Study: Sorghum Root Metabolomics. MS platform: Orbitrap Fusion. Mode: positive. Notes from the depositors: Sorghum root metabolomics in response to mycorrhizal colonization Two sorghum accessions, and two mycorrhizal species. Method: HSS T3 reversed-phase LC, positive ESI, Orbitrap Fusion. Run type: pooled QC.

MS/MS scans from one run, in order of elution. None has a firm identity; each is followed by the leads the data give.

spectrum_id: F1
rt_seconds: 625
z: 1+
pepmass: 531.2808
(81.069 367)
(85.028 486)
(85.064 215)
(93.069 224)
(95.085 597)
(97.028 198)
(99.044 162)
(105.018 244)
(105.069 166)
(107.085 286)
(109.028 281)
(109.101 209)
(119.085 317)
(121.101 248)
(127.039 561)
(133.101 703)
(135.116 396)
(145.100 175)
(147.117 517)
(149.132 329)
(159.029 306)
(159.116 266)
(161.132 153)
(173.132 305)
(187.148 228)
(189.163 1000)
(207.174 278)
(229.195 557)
Losses from the precursor: C12H20O10 to 207.174. Likely formula C26H42O11 ([M+H]+, ion C26H43O11+). Confidence 0.73.

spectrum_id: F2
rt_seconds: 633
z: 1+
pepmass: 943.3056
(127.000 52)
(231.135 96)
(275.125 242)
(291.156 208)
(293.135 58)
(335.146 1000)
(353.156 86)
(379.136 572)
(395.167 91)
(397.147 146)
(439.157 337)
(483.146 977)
Tentative composition C40H56NaO24+. Confidence 0.70.

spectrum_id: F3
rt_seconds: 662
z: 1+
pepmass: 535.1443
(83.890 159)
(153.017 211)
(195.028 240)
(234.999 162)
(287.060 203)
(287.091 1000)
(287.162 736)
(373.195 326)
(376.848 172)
Tentative composition C25H27O13+. Confidence 0.51.

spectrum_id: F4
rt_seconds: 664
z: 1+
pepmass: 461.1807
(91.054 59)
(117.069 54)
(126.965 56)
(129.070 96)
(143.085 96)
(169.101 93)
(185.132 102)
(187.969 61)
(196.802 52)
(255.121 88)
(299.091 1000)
Fragments with one fitting formula: 169.101 C13H13+, 143.085 C11H11+, 129.070 C10H9+.

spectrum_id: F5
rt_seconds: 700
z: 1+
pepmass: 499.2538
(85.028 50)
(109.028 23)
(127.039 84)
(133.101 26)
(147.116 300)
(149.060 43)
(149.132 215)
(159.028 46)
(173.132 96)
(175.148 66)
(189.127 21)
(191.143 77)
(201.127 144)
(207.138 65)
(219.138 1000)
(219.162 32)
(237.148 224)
Tentative composition C25H39O10+. Confidence 0.81.

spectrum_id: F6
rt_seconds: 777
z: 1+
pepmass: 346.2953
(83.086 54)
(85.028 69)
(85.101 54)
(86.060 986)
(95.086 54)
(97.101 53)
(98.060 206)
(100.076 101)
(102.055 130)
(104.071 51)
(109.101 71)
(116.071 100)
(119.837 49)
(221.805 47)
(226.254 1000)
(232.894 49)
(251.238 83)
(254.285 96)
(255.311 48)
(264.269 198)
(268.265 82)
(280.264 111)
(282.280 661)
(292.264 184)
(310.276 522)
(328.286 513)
Tentative composition C19H40NO4+. This spectrum alone may not be enough to confirm it.

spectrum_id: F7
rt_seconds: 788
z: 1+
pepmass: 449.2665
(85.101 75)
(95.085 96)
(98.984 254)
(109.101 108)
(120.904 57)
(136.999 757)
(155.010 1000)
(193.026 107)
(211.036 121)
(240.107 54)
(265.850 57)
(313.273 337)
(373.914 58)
Tentative composition C22H42O7P+. Another ion of the same compound would help confirm this. Confidence 0.78.

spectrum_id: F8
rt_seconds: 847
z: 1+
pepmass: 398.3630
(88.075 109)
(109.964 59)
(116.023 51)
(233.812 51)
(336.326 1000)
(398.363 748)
Composition C24H48NO3+; not identified further.
